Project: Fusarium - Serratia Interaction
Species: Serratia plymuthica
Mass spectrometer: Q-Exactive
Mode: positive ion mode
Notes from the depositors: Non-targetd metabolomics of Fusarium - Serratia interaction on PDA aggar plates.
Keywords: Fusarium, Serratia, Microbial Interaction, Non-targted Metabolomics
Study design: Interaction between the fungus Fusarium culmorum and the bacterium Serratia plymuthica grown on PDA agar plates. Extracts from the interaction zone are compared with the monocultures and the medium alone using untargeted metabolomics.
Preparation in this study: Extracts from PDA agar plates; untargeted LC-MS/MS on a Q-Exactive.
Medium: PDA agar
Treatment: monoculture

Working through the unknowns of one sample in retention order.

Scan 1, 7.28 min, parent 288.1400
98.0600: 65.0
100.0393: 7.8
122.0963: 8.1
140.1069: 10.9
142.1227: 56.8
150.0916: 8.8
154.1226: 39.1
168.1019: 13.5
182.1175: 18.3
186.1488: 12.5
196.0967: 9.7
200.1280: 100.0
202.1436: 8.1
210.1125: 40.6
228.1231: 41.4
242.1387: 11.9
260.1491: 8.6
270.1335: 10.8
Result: Fragments with one fitting formula: 150.0916 C9H12NO+, 122.0963 C8H12N+. No formula scored well. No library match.

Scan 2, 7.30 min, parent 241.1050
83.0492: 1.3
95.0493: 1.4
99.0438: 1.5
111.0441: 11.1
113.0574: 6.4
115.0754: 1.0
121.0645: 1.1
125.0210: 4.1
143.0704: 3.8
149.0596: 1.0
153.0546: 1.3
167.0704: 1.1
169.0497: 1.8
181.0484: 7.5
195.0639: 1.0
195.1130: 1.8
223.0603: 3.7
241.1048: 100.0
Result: Fragments with one fitting formula: 143.0704 C7H11O3+, 115.0754 C6H11O2+. No formula scored well. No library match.

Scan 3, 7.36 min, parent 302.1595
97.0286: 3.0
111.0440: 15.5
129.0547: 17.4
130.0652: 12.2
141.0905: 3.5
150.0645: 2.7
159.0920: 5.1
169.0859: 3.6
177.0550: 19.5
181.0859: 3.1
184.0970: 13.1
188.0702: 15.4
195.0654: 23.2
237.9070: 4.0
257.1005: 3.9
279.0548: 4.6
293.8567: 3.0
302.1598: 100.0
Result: Ion formula C14H24NO6+; adduct and structure open. Another ion of the same compound would help confirm this. Estimated probability 0.96.
Fragment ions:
  97.0286: C5H5O2+
  111.0440: C6H7O2+
  129.0547: C6H9O3+
  130.0652: C9H8N+
  141.0905: C8H13O2+
  169.0859: C9H13O3+
  181.0859: C10H13O3+
  184.0970: C9H14NO3+
  188.0702: C11H10NO2+
  302.1598: C14H24NO6+ precursor

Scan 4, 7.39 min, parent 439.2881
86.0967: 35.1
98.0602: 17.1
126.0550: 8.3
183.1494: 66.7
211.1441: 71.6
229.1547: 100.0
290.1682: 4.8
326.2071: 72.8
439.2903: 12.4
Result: Fragments with one fitting formula: 98.0602 C5H8NO+, 86.0967 C5H12N+. No formula scored well. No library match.

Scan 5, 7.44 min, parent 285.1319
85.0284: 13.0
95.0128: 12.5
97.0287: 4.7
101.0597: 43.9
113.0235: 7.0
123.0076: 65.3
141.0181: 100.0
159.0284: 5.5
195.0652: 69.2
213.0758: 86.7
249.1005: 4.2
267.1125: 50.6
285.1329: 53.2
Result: Tentative composition C14H21O6+. Estimated probability 0.51.
Fragment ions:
  85.0284: C4H5O2+
  95.0128: C5H3O2+
  97.0287: C5H5O2+
  101.0597: C5H9O2+
  113.0235: C5H5O3+
  141.0181: C6H5O4+
  159.0284: C6H7O5+
  195.0652: C10H11O4+ loss of C4H10O2
  213.0758: C10H13O5+ loss of C4H8O
  285.1329: C14H21O6+ precursor

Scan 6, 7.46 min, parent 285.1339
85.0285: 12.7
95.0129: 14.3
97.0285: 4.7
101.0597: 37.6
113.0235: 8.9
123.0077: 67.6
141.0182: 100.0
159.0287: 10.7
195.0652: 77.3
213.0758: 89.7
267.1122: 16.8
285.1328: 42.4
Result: Tentative composition C14H21O6+. Estimated probability 0.51.
Fragment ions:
  85.0285: C4H5O2+
  95.0129: C5H3O2+
  97.0285: C5H5O2+
  101.0597: C5H9O2+
  113.0235: C5H5O3+
  141.0182: C6H5O4+
  159.0287: C6H7O5+
  195.0652: C10H11O4+ loss of C4H10O2
  213.0758: C10H13O5+ loss of C4H8O
  285.1328: C14H21O6+ precursor

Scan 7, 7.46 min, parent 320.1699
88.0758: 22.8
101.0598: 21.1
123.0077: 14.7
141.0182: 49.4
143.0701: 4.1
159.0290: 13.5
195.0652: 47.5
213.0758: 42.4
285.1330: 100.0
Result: Tentative composition C14H26NO7+. Estimated probability 0.51.
Fragment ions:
  101.0598: C5H9O2+
  141.0182: C6H5O4+
  143.0701: C7H11O3+
  159.0290: C6H7O5+
  285.1330: C14H21O6+ loss of H2O + NH3

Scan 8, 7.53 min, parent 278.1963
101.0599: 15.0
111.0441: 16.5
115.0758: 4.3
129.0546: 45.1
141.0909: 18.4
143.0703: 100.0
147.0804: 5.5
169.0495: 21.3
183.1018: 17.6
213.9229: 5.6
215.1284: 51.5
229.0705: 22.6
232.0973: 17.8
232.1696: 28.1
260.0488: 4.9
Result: Likely formula C13H24O5 ([M+NH4]+, ion C13H28NO5+). Estimated probability 0.84.
Possible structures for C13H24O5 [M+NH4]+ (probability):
  6-(7-hydroxyheptoxy)-6-oxohexanoic acid, O=C(O)CCCCC(=O)OCCCCCCCO 0.06
  O=C(O)CCCCCC(=O)OCCCCCCO (in silico) 0.05
  6-O-(6-hydroxyhexyl) 1-O-methyl hexanedioate, COC(=O)CCCCC(=O)OCCCCCCO 0.04
  none of these 0.85
Fragment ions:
  101.0599: C5H9O2+
  111.0441: C6H7O2+
  115.0758: C6H11O2+
  129.0546: C6H9O3+
  141.0909: C8H13O2+
  143.0703: C7H11O3+
  147.0804: C10H11O+
  183.1018: C10H15O3+ loss of C3H13NO2
  215.1284: C11H19O4+ loss of C2H9NO

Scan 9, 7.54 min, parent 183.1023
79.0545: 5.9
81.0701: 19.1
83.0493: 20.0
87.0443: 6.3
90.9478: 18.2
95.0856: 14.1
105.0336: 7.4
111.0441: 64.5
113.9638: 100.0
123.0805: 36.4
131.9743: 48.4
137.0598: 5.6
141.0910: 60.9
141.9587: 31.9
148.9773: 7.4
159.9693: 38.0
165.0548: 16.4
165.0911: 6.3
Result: Ion formula C10H15O3+; adduct and structure open. Much of the strong signal is not assigned to this ion.

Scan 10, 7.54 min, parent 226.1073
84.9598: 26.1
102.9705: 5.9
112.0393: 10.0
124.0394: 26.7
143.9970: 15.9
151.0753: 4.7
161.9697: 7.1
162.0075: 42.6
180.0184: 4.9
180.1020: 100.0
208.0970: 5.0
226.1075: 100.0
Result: Likely formula C11H15NO4 ([M+H]+, ion C11H16NO4+). Likely class: Carboxylic acids and derivatives. Estimated probability 0.86.
Possible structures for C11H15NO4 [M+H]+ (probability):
  CC(C)CC(C(=O)O)N(C=O)c1ccco1 (in silico) 0.15
  none of these 0.85
Fragment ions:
  112.0393: C5H6NO2+
  124.0394: C6H6NO2+
  151.0753: C9H11O2+ loss of C2H5NO2
  180.1020: C10H14NO2+ loss of CH2O2
  208.0970: C11H14NO3+ loss of H2O
  226.1075: C11H16NO4+ precursor

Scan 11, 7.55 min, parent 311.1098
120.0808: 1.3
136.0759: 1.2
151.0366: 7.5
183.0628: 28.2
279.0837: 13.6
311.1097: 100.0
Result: Likely formula C13H20O7 ([M+Na]+, ion C13H20NaO7+). Estimated probability 0.86.
Fragment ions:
  151.0366: C6H8NaO3+
  183.0628: C7H12NaO4+
  279.0837: C12H16NaO6+ loss of CH4O
  311.1097: C13H20NaO7+ precursor

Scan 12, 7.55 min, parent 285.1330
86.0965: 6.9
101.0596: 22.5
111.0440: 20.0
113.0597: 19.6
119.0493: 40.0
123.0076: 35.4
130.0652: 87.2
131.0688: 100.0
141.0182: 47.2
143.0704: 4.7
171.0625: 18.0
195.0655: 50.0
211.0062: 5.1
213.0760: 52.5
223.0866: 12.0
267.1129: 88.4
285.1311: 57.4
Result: Fragments with one fitting formula: 130.0652 C9H8N+, 86.0965 C5H12N+. No formula scored well. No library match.

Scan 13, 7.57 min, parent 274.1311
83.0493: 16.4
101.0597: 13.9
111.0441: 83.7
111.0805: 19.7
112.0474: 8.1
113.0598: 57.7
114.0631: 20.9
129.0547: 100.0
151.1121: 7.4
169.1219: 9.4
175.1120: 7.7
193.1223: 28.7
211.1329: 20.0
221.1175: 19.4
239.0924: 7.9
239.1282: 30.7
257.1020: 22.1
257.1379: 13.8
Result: Fragments with one fitting formula: 151.1121 C10H15O+, 113.0598 C6H9O2+, 111.0805 C7H11O+, 111.0441 C6H7O2+, 83.0493 C5H7O+. No formula scored well. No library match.

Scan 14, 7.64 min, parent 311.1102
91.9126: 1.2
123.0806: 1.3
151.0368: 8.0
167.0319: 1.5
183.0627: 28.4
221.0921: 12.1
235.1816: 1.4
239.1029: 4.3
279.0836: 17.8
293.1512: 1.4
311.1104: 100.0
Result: Likely formula C13H20O7 ([M+Na]+, ion C13H20NaO7+). Estimated probability 0.84.
Fragment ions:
  123.0806: C8H11O+
  151.0368: C6H8NaO3+
  167.0319: C6H8NaO4+
  183.0627: C7H12NaO4+
  279.0836: C12H16NaO6+ loss of CH4O
  311.1104: C13H20NaO7+ precursor

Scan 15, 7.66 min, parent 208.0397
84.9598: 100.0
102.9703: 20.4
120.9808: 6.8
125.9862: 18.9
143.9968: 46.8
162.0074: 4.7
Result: Reads as calcium adduct ion (CaC7H10N3O2+). Estimated probability 0.80.

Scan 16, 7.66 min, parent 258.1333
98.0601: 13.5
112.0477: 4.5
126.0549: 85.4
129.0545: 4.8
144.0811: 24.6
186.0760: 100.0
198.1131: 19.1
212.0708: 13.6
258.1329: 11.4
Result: Tentative composition C12H20NO5+. Another ion of the same compound would help confirm this. Estimated probability 0.75.
Fragment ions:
  98.0601: C5H8NO+
  126.0549: C6H8NO2+
  129.0545: C6H9O3+
  144.0811: C10H10N+
  186.0760: C8H12NO4+ loss of C4H8O
  198.1131: C10H16NO3+ loss of C2H4O2
  258.1329: C12H20NO5+ precursor

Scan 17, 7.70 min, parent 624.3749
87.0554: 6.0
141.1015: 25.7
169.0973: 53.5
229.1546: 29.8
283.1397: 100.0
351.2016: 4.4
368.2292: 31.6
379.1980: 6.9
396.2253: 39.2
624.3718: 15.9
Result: Tentative composition C32H51N5NaO6+. Estimated probability 0.51.
Fragment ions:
  87.0554: C3H7N2O+
  141.1015: C7H13N2O+
  169.0973: C8H13N2O2+
  229.1546: C11H21N2O3+
  283.1397: C12H19N4O4+
  624.3718: C32H51N5NaO6+ precursor

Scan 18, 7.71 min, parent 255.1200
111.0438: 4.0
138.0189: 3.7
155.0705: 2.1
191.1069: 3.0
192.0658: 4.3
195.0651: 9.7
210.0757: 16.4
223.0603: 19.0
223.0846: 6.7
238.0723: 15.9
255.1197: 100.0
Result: Tentative composition C11H20NaO5+. Another ion of the same compound would help confirm this.

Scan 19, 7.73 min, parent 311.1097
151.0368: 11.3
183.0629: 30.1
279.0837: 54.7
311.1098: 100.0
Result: Likely formula C13H20O7 ([M+Na]+, ion C13H20NaO7+). This scan alone may not settle the call. Estimated probability 0.80.
Fragment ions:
  151.0368: C6H8NaO3+
  183.0629: C7H12NaO4+
  279.0837: C12H16NaO6+ loss of CH4O
  311.1098: C13H20NaO7+ precursor

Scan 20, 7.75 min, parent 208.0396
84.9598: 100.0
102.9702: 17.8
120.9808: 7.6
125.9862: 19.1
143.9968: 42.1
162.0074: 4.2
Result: Reads as calcium adduct ion (CaC7H10N3O2+). Estimated probability 0.80.

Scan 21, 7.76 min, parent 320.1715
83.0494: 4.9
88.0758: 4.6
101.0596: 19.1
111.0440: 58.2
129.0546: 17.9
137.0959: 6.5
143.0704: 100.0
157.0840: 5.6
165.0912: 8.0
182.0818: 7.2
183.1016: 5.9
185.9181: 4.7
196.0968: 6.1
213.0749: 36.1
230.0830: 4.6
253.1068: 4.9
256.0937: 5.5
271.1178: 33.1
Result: [M+NH4]+ of C14H22O7; best candidate, uncertain: 6-O-(6-methoxy-6-oxohexanoyl) 1-O-methyl hexanedioate, COC(=O)CCCCC(=O)OC(=O)CCCCC(=O)OC. Estimated probability 0.58.
Possible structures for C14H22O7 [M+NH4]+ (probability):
  6-O-(6-methoxy-6-oxohexanoyl) 1-O-methyl hexanedioate, COC(=O)CCCCC(=O)OC(=O)CCCCC(=O)OC 0.58
  7-(6-carboxyhexanoyloxy)-7-oxoheptanoic acid, O=C(O)CCCCCC(=O)OC(=O)CCCCCC(=O)O 0.04
  none of these 0.38
Fragment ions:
  83.0494: C5H7O+
  101.0596: C5H9O2+
  111.0440: C6H7O2+
  129.0546: C6H9O3+
  137.0959: C9H13O+
  143.0704: C7H11O3+
  165.0912: C10H13O2+
  183.1016: C10H15O3+
  253.1068: C13H17O5+ loss of CH9NO2
  271.1178: C13H19O6+ loss of CH7NO

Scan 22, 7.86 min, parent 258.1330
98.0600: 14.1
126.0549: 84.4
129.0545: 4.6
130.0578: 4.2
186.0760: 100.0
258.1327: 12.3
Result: Tentative formulas, best first: C12H20NO5+ 0.67. Assuming C12H20NO5+: fragments: 186.0760 C8H12NO4+, 129.0545 C6H9O3+, 126.0549 C6H8NO2+, 98.0600 C5H8NO+. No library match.

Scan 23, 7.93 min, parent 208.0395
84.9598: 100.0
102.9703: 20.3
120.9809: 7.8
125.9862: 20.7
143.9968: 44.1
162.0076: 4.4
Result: Reads as calcium adduct ion (CaC7H10N3O2+). Estimated probability 0.80.

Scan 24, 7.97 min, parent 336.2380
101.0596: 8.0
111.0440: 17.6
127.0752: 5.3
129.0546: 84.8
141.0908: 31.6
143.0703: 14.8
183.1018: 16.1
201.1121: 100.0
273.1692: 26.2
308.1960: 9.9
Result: Tentative composition C16H34NO6+. Estimated probability 0.61.
Fragment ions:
  101.0596: C5H9O2+
  111.0440: C6H7O2+
  127.0752: C7H11O2+
  129.0546: C6H9O3+
  141.0908: C8H13O2+
  143.0703: C7H11O3+
  183.1018: C10H15O3+
  273.1692: C14H25O5+ loss of C2H9NO

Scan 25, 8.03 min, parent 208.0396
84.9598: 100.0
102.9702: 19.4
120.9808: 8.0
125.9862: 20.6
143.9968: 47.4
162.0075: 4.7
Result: Reads as calcium adduct ion (CaC7H10N3O2+). Estimated probability 0.80.
